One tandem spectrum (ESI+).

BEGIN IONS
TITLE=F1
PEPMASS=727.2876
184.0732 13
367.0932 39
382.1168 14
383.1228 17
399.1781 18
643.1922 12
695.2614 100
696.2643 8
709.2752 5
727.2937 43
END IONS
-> Precursor loses CH4O to 695.2614. Formula candidates: C40H43N2O11+ (87% of fragment height); C28H47N4O18+ (90% of fragment height). Collision energy 27.5.

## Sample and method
Species named by the depositors: Clematis chinensis
Instrument: Q Exactive
Title: Reference metabolome of Clematis chinensis, several tissues, redundant spectra removed
